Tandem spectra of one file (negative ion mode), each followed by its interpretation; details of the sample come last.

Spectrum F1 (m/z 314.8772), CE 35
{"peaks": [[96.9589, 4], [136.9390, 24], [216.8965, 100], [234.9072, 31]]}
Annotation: Likely inorganic or metal-containing ion. (p = 0.80) The spectrum may be mixed. Retention 13.7 min.

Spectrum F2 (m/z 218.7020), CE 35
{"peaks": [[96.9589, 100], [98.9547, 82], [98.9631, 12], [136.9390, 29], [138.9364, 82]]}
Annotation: Likely inorganic or metal-containing ion. (p = 0.65). Retention 13.7 min.

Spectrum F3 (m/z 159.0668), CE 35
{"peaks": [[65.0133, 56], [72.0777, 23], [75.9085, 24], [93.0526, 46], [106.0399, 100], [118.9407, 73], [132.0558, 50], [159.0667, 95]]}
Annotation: Neutral losses: HCN to 132.0558. Retention 13.9 min.

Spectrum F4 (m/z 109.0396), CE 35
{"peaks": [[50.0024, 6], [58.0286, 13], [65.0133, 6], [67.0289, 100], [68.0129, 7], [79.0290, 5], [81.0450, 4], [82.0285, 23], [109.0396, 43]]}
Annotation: Neutral losses: HCN to 82.0285, C2H2O to 67.0289. Retention 14.3 min.

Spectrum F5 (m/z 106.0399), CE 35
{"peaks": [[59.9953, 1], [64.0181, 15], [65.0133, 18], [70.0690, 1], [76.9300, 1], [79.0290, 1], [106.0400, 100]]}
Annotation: Unassigned. Retention 14.1 min.

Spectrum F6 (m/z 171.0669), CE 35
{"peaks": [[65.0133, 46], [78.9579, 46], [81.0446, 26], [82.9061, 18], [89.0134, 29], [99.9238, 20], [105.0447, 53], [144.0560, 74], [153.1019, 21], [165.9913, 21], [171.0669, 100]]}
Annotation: Tentative composition C9H7N4-. This spectrum alone may not be enough to confirm it. Retention 13.9 min.

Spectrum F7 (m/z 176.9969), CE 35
{"peaks": [[96.9589, 100, "HO4S-"]]}
Annotation: C4H5N2O4S-; most likely C4H6N2O4S as [M-H]-. No structure assigned. (p = 0.90) The spectrum may be mixed. Retention 13.7 min.
Ranked candidates for C4H6N2O4S [M-H]-: 0.22 O=S(=O)(O)OCc1cnc[nH]1 (in silico); 0.78 something else

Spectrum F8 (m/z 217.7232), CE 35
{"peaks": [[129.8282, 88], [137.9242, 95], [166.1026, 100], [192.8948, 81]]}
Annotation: Likely inorganic or metal-containing ion. (p = 0.65). Retention 14.3 min.

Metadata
Acquired on: Thermo Scientific Q Exactive
Sample: run type: pooled QC; material: Suspended Marine Particulate Matter; dilution factor: 1; lc column type: HILIC; has internal standards: FALSE; Pooled
Study: Glycine betaine uptake and metabolism in marine microbial communities
